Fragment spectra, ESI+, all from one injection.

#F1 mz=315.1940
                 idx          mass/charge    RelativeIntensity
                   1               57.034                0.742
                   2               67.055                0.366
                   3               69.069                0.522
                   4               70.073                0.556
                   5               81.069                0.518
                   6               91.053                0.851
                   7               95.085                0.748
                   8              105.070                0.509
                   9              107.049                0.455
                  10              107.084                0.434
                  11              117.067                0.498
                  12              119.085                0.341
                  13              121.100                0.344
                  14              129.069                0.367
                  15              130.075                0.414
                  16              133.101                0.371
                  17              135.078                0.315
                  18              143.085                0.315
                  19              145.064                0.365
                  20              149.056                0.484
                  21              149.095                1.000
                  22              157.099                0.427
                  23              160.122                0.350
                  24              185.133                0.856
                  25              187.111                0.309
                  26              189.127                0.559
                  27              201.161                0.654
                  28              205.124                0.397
Composition C20H27O3+; not identified further. Eluted at 836 s.

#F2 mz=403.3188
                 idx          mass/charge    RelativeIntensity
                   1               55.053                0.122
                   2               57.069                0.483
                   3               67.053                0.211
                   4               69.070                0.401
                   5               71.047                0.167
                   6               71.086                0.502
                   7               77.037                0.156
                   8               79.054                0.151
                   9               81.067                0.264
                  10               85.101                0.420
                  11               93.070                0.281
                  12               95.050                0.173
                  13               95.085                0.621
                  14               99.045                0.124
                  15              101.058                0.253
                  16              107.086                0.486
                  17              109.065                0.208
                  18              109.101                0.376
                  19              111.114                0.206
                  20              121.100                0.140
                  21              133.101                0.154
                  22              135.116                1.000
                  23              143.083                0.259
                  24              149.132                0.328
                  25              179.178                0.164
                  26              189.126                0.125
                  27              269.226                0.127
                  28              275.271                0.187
Composition C26H43O3+; not identified further. A better scan would help confirm this. Eluted at 830 s.
Assigned peaks: m/z 57.069 C4H9+; m/z 69.070 C5H9+; m/z 71.086 C5H11+; m/z 79.054 C6H7+; m/z 85.101 C6H13+; m/z 93.070 C7H9+; m/z 95.085 C7H11+; m/z 107.086 C8H11+; m/z 109.065 C7H9O+; m/z 109.101 C8H13+; m/z 133.101 C10H13+; m/z 149.132 C11H17+; m/z 269.226 C20H29+ loss of C6H14O3

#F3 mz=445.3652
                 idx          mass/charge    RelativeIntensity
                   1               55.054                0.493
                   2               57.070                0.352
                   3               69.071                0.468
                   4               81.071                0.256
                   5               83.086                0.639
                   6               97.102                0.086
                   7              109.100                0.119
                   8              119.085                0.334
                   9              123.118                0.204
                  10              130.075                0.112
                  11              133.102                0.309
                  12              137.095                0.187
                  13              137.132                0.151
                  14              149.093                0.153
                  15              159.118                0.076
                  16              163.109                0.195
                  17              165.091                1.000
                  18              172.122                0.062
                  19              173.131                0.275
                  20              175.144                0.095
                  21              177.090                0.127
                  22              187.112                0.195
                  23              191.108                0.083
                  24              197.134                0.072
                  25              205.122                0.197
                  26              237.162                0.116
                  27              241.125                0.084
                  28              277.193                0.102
Likely formula C29H48O3 ([M+H]+, ion C29H49O3+). Eluted at 845 s.
Assigned peaks: m/z 55.054 C4H7+; m/z 57.070 C4H9+; m/z 69.071 C5H9+; m/z 83.086 C6H11+; m/z 119.085 C9H11+; m/z 123.118 C9H15+; m/z 137.132 C10H17+; m/z 165.091 C10H13O2+; m/z 187.112 C13H15O+; m/z 191.108 C12H15O2+; m/z 205.122 C13H17O2+

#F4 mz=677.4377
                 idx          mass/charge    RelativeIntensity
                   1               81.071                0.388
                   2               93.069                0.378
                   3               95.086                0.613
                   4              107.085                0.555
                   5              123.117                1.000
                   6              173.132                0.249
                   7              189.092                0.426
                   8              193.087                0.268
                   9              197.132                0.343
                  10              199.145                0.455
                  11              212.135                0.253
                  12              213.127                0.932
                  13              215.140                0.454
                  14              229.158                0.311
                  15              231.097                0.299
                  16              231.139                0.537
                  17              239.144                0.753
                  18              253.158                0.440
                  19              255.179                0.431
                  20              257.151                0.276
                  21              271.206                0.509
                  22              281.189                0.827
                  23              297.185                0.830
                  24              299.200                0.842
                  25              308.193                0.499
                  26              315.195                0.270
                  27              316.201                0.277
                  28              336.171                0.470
Small ions: 173.132 C13H17+, 123.117 C9H15+, 95.086 C7H11+, 93.069 C7H9+. Eluted at 819 s.

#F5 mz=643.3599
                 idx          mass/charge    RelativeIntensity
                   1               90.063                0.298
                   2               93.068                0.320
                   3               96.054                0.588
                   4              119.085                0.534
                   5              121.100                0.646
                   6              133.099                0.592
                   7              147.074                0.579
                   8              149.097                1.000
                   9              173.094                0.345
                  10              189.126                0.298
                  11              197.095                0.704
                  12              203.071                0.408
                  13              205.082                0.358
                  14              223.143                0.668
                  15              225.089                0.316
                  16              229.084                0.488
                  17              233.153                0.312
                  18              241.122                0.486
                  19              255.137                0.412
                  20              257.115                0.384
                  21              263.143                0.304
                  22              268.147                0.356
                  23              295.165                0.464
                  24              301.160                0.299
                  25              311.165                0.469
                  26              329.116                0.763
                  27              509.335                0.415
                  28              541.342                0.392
Tentative composition C40H51O7+. Another ion of the same compound would help confirm this. Eluted at 839 s.

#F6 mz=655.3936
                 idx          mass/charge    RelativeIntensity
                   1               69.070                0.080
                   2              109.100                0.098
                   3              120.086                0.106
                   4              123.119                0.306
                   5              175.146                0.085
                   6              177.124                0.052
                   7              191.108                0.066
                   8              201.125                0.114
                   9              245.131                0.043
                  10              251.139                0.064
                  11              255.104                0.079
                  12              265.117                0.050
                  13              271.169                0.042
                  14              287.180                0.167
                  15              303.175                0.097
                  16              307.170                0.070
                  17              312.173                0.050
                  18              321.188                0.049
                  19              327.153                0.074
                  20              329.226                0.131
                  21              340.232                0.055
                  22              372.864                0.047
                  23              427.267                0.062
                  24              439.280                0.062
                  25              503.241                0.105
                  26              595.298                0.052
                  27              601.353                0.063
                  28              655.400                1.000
Small ions: 69.070 C5H9+. Eluted at 835 s.

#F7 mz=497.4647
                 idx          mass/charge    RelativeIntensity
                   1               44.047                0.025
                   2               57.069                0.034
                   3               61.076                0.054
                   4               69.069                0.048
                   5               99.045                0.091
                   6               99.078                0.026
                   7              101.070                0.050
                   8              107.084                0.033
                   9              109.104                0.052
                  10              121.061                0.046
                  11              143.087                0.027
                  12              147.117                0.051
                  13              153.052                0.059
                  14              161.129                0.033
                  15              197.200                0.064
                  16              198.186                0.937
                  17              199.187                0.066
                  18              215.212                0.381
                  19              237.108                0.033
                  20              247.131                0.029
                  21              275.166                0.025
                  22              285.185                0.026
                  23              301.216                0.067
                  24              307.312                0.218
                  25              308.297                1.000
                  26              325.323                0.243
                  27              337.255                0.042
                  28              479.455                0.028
Likely formula C30H60N2O3 ([M+H]+, ion C30H61N2O3+). Likely class: Fatty Acyls. Eluted at 834 s.
Structure candidates for C30H60N2O3 [M+H]+, most likely first: N-[2-(decanoylamino)ethyl]-12-hydroxyoctadecanamide, CCCCCCCCCC(=O)NCCNC(=O)CCCCCCCCCCC(O)CCCCCC 0.48; other 0.52
Assigned peaks: m/z 61.076 C2H9N2+; m/z 69.069 C5H9+; m/z 101.070 C4H9N2O+; m/z 121.061 C3H9N2O3+; m/z 147.117 C11H15+; m/z 198.186 C12H24NO+; m/z 215.212 C12H27N2O+; m/z 307.312 C20H39N2+ loss of C10H22O3; m/z 325.323 C20H41N2O+ loss of C10H20O2

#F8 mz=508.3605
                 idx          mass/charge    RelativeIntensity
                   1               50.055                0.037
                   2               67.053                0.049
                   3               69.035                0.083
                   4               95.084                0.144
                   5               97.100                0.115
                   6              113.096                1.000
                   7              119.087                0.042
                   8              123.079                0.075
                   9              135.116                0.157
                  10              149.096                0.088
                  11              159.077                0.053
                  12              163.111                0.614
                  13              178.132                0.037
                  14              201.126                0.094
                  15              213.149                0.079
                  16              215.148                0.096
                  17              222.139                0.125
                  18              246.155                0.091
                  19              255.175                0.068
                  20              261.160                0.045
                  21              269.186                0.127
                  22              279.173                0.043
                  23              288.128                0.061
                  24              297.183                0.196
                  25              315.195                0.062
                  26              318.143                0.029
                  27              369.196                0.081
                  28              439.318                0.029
Tentative composition C29H50NO6+. Eluted at 831 s.
Assigned peaks: m/z 113.096 C7H13O+; m/z 149.096 C10H13O+; m/z 163.111 C11H15O+; m/z 213.149 C12H21O3+; m/z 255.175 C18H23O+; m/z 279.173 C20H23O+

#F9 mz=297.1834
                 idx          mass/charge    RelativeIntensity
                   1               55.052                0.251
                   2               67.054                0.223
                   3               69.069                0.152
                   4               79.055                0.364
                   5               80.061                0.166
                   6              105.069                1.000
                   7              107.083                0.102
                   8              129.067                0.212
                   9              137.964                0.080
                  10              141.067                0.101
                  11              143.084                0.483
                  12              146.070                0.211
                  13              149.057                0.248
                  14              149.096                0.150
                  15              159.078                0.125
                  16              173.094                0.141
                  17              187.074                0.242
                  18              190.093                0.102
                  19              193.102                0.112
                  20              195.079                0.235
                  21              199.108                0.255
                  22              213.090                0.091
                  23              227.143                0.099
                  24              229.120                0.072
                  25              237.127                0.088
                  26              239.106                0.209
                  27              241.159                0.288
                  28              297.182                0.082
Tentative composition C20H25O2+. Eluted at 842 s.

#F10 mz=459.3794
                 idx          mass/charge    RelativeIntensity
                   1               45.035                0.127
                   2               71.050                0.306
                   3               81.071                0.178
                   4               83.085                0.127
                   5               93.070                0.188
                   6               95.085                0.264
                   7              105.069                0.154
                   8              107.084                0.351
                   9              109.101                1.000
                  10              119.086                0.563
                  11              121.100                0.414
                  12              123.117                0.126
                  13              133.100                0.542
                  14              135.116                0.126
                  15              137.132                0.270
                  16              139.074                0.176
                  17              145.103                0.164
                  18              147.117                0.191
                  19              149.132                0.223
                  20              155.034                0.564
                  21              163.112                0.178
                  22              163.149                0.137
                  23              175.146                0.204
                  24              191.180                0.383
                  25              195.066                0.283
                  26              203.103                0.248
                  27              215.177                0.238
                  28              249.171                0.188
Tentative composition C30H51O3+. Likely class: Prenol lipids. Eluted at 836 s.
Assigned peaks: m/z 71.050 C4H7O+; m/z 81.071 C6H9+; m/z 83.085 C6H11+; m/z 93.070 C7H9+; m/z 95.085 C7H11+; m/z 109.101 C8H13+; m/z 119.086 C9H11+; m/z 123.117 C9H15+; m/z 135.116 C10H15+; m/z 137.132 C10H17+; m/z 147.117 C11H15+; m/z 149.132 C11H17+; m/z 163.112 C11H15O+; m/z 163.149 C12H19+; m/z 191.180 C14H23+

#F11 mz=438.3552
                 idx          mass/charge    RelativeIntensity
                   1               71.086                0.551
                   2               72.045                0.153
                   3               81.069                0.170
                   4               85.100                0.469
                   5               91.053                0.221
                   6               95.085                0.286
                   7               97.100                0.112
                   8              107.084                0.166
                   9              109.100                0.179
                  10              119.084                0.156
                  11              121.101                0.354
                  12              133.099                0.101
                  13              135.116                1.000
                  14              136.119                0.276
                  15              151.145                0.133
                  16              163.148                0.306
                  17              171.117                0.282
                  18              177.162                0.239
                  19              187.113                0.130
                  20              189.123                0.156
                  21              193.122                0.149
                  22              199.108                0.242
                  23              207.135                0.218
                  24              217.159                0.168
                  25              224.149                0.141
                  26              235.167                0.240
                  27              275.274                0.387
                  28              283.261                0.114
Tentative composition C26H48NO4+. Eluted at 830 s.
Structure candidates for C26H44O4 [M+NH4]+, most likely first: Obeticholic acid, CCC1C(O)C2C3CCC(C(C)CCC(=O)O)C3(C)CCC2C2(C)CCC(O)CC12 0.06; CCC1(O)CC2CC(O)CCC2(C)C2CCC3(C)C(C(C)CCC(=O)O)CCC3C21 0.04; other 0.90
Assigned peaks: m/z 71.086 C5H11+; m/z 81.069 C6H9+; m/z 85.100 C6H13+; m/z 95.085 C7H11+; m/z 135.116 C10H15+; m/z 163.148 C12H19+; m/z 171.117 C13H15+; m/z 193.122 C12H17O2+; m/z 217.159 C15H21O+; m/z 275.274 C20H35+ loss of C6H13NO4

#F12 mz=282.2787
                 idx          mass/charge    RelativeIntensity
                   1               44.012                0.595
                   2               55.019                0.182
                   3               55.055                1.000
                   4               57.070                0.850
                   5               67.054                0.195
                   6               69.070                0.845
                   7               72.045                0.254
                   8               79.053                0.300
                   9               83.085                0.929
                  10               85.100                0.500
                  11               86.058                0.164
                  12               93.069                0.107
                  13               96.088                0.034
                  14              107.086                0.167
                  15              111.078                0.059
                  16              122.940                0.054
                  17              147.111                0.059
Likely formula C18H35NO ([M+H]+, ion C18H36NO+). Likely class: Fatty Acyls. Eluted at 824 s.
Assigned peaks: m/z 44.012 CH2NO+; m/z 55.019 C3H3O+; m/z 55.055 C4H7+; m/z 57.070 C4H9+; m/z 67.054 C5H7+; m/z 69.070 C5H9+; m/z 72.045 C3H6NO+; m/z 79.053 C6H7+; m/z 83.085 C6H11+ loss of C12H25NO; m/z 85.100 C6H13+ loss of C12H23NO; m/z 107.086 C8H11+ loss of C10H25NO

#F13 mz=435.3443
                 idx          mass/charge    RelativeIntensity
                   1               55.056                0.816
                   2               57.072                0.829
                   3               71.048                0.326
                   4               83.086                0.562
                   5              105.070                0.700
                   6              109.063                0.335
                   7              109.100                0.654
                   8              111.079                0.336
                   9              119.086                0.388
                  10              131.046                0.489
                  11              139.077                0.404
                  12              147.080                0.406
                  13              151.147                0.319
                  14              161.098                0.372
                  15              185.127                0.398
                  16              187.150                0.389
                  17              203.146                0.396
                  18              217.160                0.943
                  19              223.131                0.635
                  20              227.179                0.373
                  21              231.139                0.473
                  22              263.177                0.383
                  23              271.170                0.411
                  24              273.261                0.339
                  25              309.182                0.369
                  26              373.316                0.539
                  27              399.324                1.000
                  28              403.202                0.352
Tentative composition C27H47O4+. Eluted at 846 s.

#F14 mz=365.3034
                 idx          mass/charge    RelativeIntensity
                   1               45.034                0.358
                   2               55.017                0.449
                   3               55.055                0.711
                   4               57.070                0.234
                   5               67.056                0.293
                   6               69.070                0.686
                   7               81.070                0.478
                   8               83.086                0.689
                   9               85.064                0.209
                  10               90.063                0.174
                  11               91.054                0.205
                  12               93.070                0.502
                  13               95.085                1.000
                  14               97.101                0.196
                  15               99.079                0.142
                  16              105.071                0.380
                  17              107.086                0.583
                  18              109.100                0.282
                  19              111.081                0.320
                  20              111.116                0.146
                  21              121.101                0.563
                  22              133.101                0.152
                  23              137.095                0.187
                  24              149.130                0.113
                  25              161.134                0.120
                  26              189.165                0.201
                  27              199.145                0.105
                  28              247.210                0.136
Tentatively the lipid FA 22:2;O2 methyl ester (C23H42O4, [M+H-H2O]+). Eluted at 824 s.
Assigned peaks: m/z 45.034 C2H5O+; m/z 55.017 C3H3O+; m/z 55.055 C4H7+; m/z 57.070 C4H9+; m/z 69.070 C5H9+; m/z 81.070 C6H9+; m/z 83.086 C6H11+; m/z 85.064 C5H9O+; m/z 91.054 C7H7+; m/z 93.070 C7H9+; m/z 95.085 C7H11+; m/z 97.101 C7H13+; m/z 105.071 C8H9+; m/z 107.086 C8H11+; m/z 109.100 C8H13+; m/z 111.081 C7H11O+; m/z 133.101 C10H13+; m/z 189.165 C14H21+ loss of C9H20O3

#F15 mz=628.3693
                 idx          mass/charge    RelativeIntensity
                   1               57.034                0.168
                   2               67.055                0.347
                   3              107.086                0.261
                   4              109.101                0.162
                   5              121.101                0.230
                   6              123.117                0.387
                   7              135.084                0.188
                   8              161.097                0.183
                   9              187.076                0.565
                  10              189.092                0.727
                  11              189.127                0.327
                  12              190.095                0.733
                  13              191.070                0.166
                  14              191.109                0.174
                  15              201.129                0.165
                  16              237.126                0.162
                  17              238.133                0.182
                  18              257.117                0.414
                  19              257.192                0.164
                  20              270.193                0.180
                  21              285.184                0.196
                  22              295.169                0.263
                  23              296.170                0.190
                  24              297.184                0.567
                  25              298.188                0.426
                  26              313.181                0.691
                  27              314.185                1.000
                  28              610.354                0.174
Composition C40H51O6+; not identified further. What was isolated is the M+1 isotope of that ion. Eluted at 809 s.

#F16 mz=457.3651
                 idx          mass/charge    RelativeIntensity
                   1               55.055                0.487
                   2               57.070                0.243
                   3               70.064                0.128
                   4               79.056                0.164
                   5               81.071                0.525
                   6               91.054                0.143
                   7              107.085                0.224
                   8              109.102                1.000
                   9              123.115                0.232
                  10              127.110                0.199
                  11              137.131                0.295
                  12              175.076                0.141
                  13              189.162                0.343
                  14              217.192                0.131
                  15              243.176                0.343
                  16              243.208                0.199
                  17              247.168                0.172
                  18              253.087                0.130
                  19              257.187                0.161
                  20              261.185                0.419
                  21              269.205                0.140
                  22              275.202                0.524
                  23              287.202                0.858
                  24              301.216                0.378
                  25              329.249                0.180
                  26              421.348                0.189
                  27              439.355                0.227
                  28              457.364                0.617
Small ions: 109.102 C8H13+, 107.085 C8H11+, 91.054 C7H7+, 81.071 C6H9+, 57.070 C4H9+. Eluted at 835 s.

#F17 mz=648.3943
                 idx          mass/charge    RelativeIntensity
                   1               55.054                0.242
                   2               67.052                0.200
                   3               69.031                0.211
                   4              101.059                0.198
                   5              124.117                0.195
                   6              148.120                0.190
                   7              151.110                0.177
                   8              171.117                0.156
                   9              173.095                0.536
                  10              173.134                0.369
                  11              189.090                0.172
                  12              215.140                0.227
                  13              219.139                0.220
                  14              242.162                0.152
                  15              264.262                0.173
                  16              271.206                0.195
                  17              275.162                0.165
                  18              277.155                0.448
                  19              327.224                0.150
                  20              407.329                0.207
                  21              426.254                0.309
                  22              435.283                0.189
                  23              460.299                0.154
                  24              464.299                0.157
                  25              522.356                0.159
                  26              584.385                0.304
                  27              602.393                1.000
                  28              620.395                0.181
Losses from the precursor: CH2O2 to 602.393. Small ions: 171.117 C13H15+, 55.054 C4H7+. Eluted at 831 s.

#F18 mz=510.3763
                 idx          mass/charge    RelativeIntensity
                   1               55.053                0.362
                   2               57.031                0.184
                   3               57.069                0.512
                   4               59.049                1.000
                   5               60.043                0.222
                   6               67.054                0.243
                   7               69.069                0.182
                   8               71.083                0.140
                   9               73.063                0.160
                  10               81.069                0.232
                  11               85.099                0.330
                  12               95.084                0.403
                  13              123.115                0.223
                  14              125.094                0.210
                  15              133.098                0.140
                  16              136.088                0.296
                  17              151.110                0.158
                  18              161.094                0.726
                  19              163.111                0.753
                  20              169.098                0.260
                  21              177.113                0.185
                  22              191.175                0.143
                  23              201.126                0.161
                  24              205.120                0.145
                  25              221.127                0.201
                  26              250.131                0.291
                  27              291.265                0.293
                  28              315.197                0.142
Small ions: 169.098 C8H13N2O2+, 67.054 C5H7+, 59.049 C3H7O+, 57.069 C4H9+. Eluted at 843 s.

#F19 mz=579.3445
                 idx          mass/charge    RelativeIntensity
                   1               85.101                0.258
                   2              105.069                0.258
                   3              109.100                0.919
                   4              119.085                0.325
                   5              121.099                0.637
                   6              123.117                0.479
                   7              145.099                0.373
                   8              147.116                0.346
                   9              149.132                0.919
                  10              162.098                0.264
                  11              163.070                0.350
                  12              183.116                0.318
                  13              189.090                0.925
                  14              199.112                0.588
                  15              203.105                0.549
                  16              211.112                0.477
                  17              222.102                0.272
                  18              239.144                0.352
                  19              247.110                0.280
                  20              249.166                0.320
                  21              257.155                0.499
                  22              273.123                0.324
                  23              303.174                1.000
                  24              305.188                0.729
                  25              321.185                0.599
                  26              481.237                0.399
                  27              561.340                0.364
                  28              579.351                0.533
Small ions: 149.132 C11H17+, 123.117 C9H15+, 119.085 C9H11+, 105.069 C8H9+, 85.101 C6H13+. Eluted at 812 s.

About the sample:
Organism: Sandwithia guyanensis
Mass spectrometer: 6520 Quadrupole Time-of-Flight LC/MS
Preparation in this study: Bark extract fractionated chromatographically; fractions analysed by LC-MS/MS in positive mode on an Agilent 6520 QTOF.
Fraction: F5
Material: bark
Title: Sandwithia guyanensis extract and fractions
